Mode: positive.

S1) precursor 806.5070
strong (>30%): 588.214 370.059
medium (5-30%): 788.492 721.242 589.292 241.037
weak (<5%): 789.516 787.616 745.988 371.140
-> Tentative composition C48H69N3NaO6+. This scan alone may not settle the call. Some main peaks are unassigned, so the spectrum may be mixed. Observed at 14.4 min.

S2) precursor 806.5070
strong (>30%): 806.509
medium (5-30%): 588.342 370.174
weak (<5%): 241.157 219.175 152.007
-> Peaks explained: 588.342 C33H47N3NaO5+, 370.174 C18H25N3NaO4+, 241.157 C15H22NaO+, 219.175 C15H23O+, 152.007 C3H3N3NaO3+. [M+Na]+ of C48H69N3O6; a weak lead is CC(C)Cc1cc(Cn2c(=O)n(Cc3cc(CC(C)C)c(O)c(C(C)(C)C)c3)c(=O)n(Cc3cc(CC(C)C)c(O)c(C(C)(C)C)c3)c2=O)cc(C(C)(C)C)c1O or something close to it. Class: Benzene and substituted derivatives. (p = 0.51). Observed at 14.2 min.
Ranked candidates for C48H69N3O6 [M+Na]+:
- Irganox 3114, CC(C)(C)c1cc(Cn2c(=O)n(Cc3cc(C(C)(C)C)c(O)c(C(C)(C)C)c3)c(=O)n(Cc3cc(C(C)(C)C)c(O)c(C(C)(C)C)c3)c2=O)cc(C(C)(C)C)c1O (0.30)
- CC(C)Cc1cc(Cn2c(=O)n(Cc3cc(CC(C)C)c(O)c(C(C)(C)C)c3)c(=O)n(Cc3cc(CC(C)C)c(O)c(C(C)(C)C)c3)c2=O)cc(C(C)(C)C)c1O (0.03)
- other (0.67)

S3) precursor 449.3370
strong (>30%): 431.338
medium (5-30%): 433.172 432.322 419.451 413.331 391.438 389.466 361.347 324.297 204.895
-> Tentative composition C26H45N2O4+. This scan alone may not settle the call. Some main peaks are unassigned, so the spectrum may be mixed. Observed at 14.3 min.

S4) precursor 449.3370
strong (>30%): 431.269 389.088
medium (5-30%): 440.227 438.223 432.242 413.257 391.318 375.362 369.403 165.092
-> Tentative composition C26H45N2O4+. This scan alone may not settle the call. Some main peaks are unassigned, so the spectrum may be mixed. Observed at 14.4 min.

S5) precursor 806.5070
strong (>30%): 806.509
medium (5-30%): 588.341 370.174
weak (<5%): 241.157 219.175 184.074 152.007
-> [M+Na]+ of C48H69N3O6; a weak lead is CC(C)Cc1cc(Cn2c(=O)n(Cc3cc(CC(C)C)c(O)c(C(C)(C)C)c3)c(=O)n(Cc3cc(CC(C)C)c(O)c(C(C)(C)C)c3)c2=O)cc(C(C)(C)C)c1O or something close to it. Class: Benzene and substituted derivatives. (p = 0.51). Observed at 14.4 min.
Ranked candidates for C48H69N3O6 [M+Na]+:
- Irganox 3114, CC(C)(C)c1cc(Cn2c(=O)n(Cc3cc(C(C)(C)C)c(O)c(C(C)(C)C)c3)c(=O)n(Cc3cc(C(C)(C)C)c(O)c(C(C)(C)C)c3)c2=O)cc(C(C)(C)C)c1O (0.30)
- CC(C)Cc1cc(Cn2c(=O)n(Cc3cc(CC(C)C)c(O)c(C(C)(C)C)c3)c(=O)n(Cc3cc(CC(C)C)c(O)c(C(C)(C)C)c3)c2=O)cc(C(C)(C)C)c1O (0.03)
- other (0.67)

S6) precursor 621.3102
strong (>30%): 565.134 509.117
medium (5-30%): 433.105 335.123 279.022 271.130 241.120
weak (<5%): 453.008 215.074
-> Ion formula C33H51O7P2+; adduct and structure open. This scan alone may not settle the call. Some main peaks are unassigned, so the spectrum may be mixed. Observed at 14.1 min.

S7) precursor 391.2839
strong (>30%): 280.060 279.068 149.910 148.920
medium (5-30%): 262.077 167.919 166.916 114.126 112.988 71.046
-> Tentative composition C24H39O4+. This scan alone may not settle the call. Some main peaks are unassigned, so the spectrum may be mixed. Observed at 14.1 min.

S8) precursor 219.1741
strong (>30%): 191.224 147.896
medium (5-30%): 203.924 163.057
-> Tentative composition C15H23O+. This scan alone may not settle the call. Some main peaks are unassigned, so the spectrum may be mixed. Observed at 14.3 min.

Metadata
Species: Homo sapiens
Instrument: LTQ Velos ETD
Clinical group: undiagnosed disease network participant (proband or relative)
Method: LC-MS/MS lipidomics, positive mode
Material: blood plasma
Title: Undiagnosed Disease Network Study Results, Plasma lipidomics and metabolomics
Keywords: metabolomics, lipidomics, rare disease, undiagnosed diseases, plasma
